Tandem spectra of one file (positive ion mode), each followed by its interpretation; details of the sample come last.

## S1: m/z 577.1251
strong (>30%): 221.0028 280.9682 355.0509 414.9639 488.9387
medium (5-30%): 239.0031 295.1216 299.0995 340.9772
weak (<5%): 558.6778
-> Reads as siloxane background ion. This scan alone may not settle the call. (p = 0.93). Observed at 20.2 min.

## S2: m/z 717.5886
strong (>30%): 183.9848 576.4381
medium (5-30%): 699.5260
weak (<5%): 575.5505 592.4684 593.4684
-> Ion formula probably C40H82N2O6P+. This scan alone may not settle the call. Much of the strong signal is not assigned to this ion. Observed at 19.3 min.

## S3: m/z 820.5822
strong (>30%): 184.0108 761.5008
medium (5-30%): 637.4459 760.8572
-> Ion formula probably C47H83NO8P+. This scan alone may not settle the call. Observed at 19.2 min.

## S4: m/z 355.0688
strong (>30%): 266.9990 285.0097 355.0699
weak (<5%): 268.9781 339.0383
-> Reads as siloxane background ion. (p = 0.95). Observed at 20.2 min.

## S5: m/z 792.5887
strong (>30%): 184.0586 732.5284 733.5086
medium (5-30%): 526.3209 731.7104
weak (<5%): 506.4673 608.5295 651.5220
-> Ion formula probably C46H83NO7P+. This scan alone may not settle the call. Observed at 19.8 min.

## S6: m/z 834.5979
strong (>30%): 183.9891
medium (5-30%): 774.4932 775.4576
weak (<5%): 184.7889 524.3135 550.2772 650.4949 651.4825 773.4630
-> Ion formula probably C48H85NO8P+. This scan alone may not settle the call. Observed at 20.1 min.

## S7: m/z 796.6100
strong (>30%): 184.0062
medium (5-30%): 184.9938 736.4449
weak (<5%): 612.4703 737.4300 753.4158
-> Ion formula probably C46H85NO7P+. The selected precursor is its M+2 isotope peak. (p = 0.56). Observed at 20.0 min.

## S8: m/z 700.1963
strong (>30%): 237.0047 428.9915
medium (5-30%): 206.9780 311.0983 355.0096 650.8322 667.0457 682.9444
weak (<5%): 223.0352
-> Reads as siloxane background ion. This scan alone may not settle the call. (p = 0.93). Observed at 19.4 min.

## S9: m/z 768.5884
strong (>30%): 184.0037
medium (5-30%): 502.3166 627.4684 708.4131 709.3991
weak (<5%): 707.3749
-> Tentatively the lipid PC 36:2 (C44H84NO8P, [M+H-H2O]+). (p = 0.68). Observed at 20.1 min.

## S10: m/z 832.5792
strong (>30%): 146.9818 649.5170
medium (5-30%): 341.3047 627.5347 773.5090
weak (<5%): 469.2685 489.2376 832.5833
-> Tentatively the lipid PC 38:4 (C46H84NO8P, [M+Na]+). (p = 0.50). Observed at 20.6 min.
Fragment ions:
832.5833 precursor
773.5090 C43H75NaO8P+ loss of C3H9N
627.5347 C41H71O4+
489.2376 C25H39NaO6P+
341.3047 C21H41O3+
146.9818 C2H5NaO4P+

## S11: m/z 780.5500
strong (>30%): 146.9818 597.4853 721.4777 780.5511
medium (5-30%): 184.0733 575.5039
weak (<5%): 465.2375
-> Likely formula C42H80NO8P ([M+Na]+, ion C42H80NNaO8P+). Class: Glycerophospholipids. (p = 0.83). Observed at 19.2 min.
Fragment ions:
780.5511 precursor
721.4777 C39H71NaO8P+ loss of C3H9N
575.5039 C37H67O4+
146.9818 C2H5NaO4P+

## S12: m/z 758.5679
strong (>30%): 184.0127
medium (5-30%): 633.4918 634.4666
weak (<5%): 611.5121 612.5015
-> Ion formula C42H81NO8P+; adduct and structure open. Class: Glycerophospholipids. This scan alone may not settle the call. (p = 0.97). Observed at 20.0 min.

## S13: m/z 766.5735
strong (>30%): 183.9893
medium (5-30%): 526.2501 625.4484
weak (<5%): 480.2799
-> Ion formula probably C44H81NO7P+. This scan alone may not settle the call. Observed at 19.5 min.

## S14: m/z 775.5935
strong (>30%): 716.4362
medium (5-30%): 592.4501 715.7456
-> Ion formula probably C42H84N2O8P+. This scan alone may not settle the call. Much of the strong signal is not assigned to this ion. Observed at 19.3 min.

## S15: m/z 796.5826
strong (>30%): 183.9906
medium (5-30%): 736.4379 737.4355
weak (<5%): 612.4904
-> Ion formula probably C45H83NO8P+. This scan alone may not settle the call. Observed at 19.6 min.

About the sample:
MS platform: LTQ Velos ETD
Run details: method: LC-MS/MS lipidomics positive mode; run type: pooled QC
Study: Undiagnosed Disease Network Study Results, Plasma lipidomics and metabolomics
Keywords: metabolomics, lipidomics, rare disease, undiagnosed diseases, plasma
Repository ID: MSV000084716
